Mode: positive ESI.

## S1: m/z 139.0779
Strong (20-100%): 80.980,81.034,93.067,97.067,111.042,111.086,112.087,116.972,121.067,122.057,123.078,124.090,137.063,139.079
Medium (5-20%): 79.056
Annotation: The ion is C8H11O2+. A better scan would help confirm this. tR 1.6 min.

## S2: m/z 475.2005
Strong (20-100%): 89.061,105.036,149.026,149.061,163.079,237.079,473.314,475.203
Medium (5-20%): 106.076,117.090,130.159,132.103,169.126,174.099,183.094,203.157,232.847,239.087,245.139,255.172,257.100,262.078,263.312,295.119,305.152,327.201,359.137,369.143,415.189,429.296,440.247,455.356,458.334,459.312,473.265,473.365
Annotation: Tentative composition C25H31O9+. A better scan would help confirm this. Much of the strong signal is not assigned to this ion. tR 5.2 min.

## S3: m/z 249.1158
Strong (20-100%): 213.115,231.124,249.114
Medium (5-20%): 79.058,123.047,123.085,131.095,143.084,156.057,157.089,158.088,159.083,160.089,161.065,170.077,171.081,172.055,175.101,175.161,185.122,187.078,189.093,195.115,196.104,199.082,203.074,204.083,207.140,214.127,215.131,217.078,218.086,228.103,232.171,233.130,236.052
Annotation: Tentative composition C14H17O4+. A better scan would help confirm this. tR 2.6 min.

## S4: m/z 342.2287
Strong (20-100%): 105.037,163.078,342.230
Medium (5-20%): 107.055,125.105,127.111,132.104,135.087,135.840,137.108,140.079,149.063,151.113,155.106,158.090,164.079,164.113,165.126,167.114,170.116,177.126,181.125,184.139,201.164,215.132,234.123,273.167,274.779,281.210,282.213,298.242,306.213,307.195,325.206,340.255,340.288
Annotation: Tentative composition C18H32NO5+. A better scan would help confirm this. Confidence 0.73. tR 4.6 min.
Peak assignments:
  m/z 132.104 C6H14NO2+
  m/z 151.113 C10H15O+
  m/z 155.106 C9H15O2+
  m/z 163.078 C10H11O2+
  m/z 181.125 C11H17O2+
  m/z 201.164 C15H21+
  m/z 215.132 C11H19O4+
  m/z 298.242 C17H32NO3+
  m/z 307.195 C18H27O4+
  m/z 325.206 C18H29O5+
  m/z 342.230 C18H32NO5+ (precursor)

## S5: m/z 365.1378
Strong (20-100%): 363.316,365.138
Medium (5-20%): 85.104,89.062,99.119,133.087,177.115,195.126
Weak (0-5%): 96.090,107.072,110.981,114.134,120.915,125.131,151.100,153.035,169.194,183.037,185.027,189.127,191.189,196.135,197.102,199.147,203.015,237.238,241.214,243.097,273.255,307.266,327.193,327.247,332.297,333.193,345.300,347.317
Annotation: The ion is C20H22NaO5+. This ion alone may not settle the call. tR 6.5 min.

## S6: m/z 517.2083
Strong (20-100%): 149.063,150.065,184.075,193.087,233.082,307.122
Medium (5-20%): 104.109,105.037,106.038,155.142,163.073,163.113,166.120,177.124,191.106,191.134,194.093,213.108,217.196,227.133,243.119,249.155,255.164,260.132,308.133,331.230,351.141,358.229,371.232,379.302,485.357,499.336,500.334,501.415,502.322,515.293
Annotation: The ion is C27H33O10+. This ion alone may not settle the call. Much of the strong signal is not assigned to this ion. tR 5.8 min.

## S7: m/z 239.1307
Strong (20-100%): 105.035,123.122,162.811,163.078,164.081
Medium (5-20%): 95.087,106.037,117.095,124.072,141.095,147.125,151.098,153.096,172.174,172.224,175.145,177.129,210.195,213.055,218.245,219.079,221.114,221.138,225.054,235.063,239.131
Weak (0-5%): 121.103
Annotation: The ion is C13H19O4+. A better scan would help confirm this. Much of the strong signal is not assigned to this ion. tR 6.0 min.

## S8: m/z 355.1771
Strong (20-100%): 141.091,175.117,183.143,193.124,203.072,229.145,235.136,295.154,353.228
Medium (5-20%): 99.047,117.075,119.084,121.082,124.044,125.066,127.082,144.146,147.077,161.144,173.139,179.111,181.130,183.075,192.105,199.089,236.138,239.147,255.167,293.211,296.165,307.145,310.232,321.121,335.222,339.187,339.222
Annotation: Neutral losses: C2H4O2 to 295.154, C6H10O5 to 193.124. tR 4.3 min.

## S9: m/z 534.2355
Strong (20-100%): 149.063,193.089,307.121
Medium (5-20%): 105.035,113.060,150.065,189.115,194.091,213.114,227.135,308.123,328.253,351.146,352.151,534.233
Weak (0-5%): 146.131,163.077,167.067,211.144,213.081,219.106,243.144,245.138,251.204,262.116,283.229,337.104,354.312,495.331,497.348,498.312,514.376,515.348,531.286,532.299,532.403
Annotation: C27H36NO10+; most likely C27H32O10 as [M+NH4]+. No structure assigned. tR 5.8 min.

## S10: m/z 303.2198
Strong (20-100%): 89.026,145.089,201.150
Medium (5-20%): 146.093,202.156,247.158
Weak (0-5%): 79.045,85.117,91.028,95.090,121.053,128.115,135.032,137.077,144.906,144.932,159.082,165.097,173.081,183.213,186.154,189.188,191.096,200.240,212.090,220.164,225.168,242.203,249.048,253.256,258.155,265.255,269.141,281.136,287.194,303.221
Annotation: [M+H]+ of C16H30O5; best candidate, uncertain: dibutyl 2-butoxybutanedioate, CCCCOC(=O)CC(OCCCC)C(=O)OCCCC. Confidence 0.68. tR 6.7 min.
Peak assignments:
  m/z 89.026 C3H5O3+
  m/z 145.089 C7H13O3+
  m/z 159.082 C11H11O+
  m/z 201.150 C11H21O3+
  m/z 247.158 C12H23O5+
  m/z 303.221 C16H31O5+ (precursor)
Ranked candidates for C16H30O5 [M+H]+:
  dibutyl 2-butoxybutanedioate, CCCCOC(=O)CC(OCCCC)C(=O)OCCCC, p=0.68
  bis(2-methylpropyl) 2-(2-methylpropoxy)butanedioate, CC(C)COC(=O)CC(OCC(C)C)C(=O)OCC(C)C, p=0.03
  none of these, p=0.29

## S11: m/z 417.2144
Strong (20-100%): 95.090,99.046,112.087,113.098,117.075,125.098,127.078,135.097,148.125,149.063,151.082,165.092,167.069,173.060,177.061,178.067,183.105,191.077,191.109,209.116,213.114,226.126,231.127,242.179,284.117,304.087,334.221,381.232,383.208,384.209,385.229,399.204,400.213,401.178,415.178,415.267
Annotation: Neutral losses: H2O to 399.204. Small ions: 113.098 C7H13O+. Candidate ion formulas, none certain: C22H27F2N4O2+ 0.21; C21H29N4O5+ 0.11. tR 3.9 min.

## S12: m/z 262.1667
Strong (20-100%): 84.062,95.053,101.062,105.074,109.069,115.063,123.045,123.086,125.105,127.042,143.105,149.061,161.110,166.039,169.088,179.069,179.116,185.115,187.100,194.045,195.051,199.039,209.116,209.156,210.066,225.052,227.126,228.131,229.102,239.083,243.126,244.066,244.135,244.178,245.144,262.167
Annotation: Tentative composition C12H24NO5+. This spectrum alone may not be enough to confirm it. Much of the strong signal is not assigned to this ion. tR 2.3 min.

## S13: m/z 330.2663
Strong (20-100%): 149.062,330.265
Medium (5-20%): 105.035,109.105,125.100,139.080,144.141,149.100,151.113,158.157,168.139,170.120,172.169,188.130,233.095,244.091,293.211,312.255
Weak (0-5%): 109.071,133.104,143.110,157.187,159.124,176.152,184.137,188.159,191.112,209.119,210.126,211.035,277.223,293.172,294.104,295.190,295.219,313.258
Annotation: Tentative composition C18H36NO4+. Confidence 0.85. tR 4.0 min.
Peak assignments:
  m/z 105.035 C7H5O+
  m/z 143.110 C8H15O2+
  m/z 144.141 C8H18NO+
  m/z 149.062 C9H9O2+
  m/z 151.113 C10H15O+
  m/z 168.139 C10H18NO+
  m/z 170.120 C9H16NO2+
  m/z 172.169 C10H22NO+
  m/z 184.137 C10H18NO2+
  m/z 188.130 C9H18NO3+
  m/z 312.255 C18H34NO3+
  m/z 330.265 C18H36NO4+ (precursor)

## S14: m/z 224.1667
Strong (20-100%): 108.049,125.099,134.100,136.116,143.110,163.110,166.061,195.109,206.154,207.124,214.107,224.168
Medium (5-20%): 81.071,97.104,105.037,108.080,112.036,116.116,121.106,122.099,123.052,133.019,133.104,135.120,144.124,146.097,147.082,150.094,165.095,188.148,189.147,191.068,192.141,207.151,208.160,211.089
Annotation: The ion is C13H22NO2+. A better scan would help confirm this. Much of the strong signal is not assigned to this ion. tR 4.0 min.

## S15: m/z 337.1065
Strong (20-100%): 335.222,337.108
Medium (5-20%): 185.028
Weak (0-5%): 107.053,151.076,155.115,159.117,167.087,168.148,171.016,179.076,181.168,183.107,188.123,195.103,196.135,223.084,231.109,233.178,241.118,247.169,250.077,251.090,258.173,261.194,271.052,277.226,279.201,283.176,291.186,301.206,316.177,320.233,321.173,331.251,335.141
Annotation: Tentative composition C18H18NaO5+. This ion alone may not settle the call. tR 5.3 min.

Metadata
Source: Homo sapiens
Mass spectrometer: maXis
Study design: Skin and body-site metabolomes of human volunteers (surfers) sampled at several body sites. Each volunteer was swabbed at up to nine body sites, allowing comparison of metabolite profiles between body sites.
Preparation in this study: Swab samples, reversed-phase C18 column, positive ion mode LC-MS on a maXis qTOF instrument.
Sample: material: skin swab, chest; method: C18 column, positive mode, maXis
Project: Surferbiome Morocco
Keywords: surferbiome, americangut
